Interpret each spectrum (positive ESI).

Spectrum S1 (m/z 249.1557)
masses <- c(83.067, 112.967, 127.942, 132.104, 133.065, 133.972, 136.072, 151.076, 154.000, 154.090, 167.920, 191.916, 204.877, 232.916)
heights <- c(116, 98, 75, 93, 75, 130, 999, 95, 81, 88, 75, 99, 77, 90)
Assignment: Ion formula probably C12H22N2NaO2+. A better scan would help confirm this. It comes off at 1.0 min.

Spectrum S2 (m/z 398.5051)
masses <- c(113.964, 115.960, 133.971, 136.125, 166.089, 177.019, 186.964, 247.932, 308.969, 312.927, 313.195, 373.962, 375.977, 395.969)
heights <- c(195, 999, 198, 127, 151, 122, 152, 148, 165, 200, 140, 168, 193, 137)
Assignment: Likely inorganic or metal-containing ion. A better scan would help confirm this. It comes off at 1.8 min.

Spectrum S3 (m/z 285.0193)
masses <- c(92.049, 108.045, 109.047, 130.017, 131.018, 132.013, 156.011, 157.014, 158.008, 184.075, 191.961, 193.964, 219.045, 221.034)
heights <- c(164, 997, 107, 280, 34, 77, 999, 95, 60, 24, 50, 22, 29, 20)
annotation <- c("C6H6N+ from *c1ccc(N)cc1", "C6H6NO+", NA, "C4H5ClN3+ from *Nc1ccc(Cl)nn1", NA, NA, "C6H6NO2S+ from *S(=O)(=O)c1ccc(N)cc1", NA, NA, NA, NA, NA, NA, NA)
Assignment: Likely Sulfachloropyridazine, Nc1ccc(S(=O)(=O)Nc2ccc(Cl)nn2)cc1 (C10H9ClN4O2S, [M+H]+). Likely class: Benzene and substituted derivatives. It comes off at 3.4 min.
Possible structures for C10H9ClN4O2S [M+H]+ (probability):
  Sulfachloropyridazine, Nc1ccc(S(=O)(=O)Nc2ccc(Cl)nn2)cc1 0.76
  Sulfaclozine, Nc1ccc(S(=O)(=O)Nc2cncc(Cl)n2)cc1 0.04
  none of these 0.20

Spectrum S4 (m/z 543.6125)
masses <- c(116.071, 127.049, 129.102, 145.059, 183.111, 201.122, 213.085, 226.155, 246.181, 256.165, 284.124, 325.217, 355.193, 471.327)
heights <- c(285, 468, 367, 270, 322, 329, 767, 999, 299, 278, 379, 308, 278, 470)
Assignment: By mass alone: 116.071 C5H10NO2+. It comes off at 3.5 min.

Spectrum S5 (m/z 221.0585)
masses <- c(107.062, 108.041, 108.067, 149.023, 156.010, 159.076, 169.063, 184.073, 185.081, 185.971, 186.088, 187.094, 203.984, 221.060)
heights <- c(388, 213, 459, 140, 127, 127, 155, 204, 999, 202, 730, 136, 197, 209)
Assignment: Ion formula probably C10H10ClN4+. It comes off at 3.6 min.

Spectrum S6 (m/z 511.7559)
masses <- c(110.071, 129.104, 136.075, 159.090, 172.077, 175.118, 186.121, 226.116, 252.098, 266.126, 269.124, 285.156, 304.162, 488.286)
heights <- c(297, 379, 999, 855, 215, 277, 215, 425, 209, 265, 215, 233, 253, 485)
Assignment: Not annotated. It comes off at 3.7 min.

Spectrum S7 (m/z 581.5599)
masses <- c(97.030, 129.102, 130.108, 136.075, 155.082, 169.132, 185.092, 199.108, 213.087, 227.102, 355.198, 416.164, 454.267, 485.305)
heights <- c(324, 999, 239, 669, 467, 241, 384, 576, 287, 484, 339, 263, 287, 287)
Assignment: Ranked ion formulas (unconfirmed): C36H73N2O3+, score 0.24. It comes off at 3.8 min.

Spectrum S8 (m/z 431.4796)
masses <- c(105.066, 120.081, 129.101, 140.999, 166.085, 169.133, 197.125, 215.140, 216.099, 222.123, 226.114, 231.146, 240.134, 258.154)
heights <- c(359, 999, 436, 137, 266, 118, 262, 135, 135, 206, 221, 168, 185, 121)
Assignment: By mass alone: 120.081 C8H10N+. Possible markers: 120.081 (phenylalanine immonium). It comes off at 3.8 min.

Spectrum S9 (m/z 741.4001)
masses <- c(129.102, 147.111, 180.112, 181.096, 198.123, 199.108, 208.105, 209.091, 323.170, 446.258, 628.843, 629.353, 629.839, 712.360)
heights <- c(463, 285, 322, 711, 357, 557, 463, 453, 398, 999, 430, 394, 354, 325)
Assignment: No confident match or formula. It comes off at 3.9 min.

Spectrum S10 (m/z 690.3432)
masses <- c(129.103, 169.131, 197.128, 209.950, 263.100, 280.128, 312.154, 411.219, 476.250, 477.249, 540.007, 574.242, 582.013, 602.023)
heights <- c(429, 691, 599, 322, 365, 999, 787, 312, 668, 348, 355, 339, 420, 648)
annotation <- c("C6H13N2O+", NA, "C10H17N2O2+", "C3NO10+", "C8H15N4O6+", NA, NA, NA, NA, NA, NA, NA, NA, NA)
Assignment: Ion C32H48N7O10+, likely [M+H]+ of C32H47N7O10; structure open. Likely class: Carboxylic acids and derivatives. A better scan would help confirm this. It comes off at 4.0 min.
Possible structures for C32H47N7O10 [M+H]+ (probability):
  CC(C)C(N)C(=O)NC(CC(=O)O)C(=O)N1CCCC1C(=O)NC(C(=O)NC(CC(N)=O)C(=O)NC(Cc1ccccc1)C(=O)O)C(C)C (in silico) 0.15
  none of these 0.85

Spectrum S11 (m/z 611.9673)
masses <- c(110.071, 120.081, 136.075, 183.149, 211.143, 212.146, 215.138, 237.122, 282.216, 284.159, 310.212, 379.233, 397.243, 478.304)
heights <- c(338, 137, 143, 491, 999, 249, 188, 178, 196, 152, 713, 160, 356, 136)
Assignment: By mass alone: 120.081 C8H10N+. It comes off at 4.2 min.

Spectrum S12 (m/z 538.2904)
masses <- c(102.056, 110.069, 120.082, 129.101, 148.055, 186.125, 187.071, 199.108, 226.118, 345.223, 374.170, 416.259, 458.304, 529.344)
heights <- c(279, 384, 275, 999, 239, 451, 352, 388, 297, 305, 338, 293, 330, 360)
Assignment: By mass alone: 120.082 C8H10N+, 102.056 C4H8NO2+. Possible markers: 120.082 (phenylalanine immonium). It comes off at 4.2 min.

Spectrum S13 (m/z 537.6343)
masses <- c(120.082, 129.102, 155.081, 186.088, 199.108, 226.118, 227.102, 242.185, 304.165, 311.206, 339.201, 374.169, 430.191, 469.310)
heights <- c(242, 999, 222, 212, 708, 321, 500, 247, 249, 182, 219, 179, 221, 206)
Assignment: By mass alone: 120.082 C8H10N+. Possible markers: 120.082 (phenylalanine immonium). It comes off at 4.2 min.

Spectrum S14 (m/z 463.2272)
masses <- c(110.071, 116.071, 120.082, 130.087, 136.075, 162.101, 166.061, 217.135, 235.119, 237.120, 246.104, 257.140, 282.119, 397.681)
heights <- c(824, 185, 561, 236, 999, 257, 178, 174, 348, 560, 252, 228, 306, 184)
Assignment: By mass alone: 120.082 C8H10N+, 116.071 C5H10NO2+. Possible markers: 120.082 (phenylalanine immonium). It comes off at 4.3 min.

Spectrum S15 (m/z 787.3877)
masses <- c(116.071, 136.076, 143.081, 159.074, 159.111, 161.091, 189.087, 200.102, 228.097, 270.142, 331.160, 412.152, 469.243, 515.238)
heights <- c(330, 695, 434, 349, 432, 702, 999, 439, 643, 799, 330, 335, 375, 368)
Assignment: By mass alone: 161.091 C6H13N2O3+, 116.071 C5H10NO2+. It comes off at 4.5 min.

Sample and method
Organism or sample type: Homo sapiens
Acquired on: maXis
Sample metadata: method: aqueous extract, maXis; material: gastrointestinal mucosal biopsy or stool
Project: Human dataset
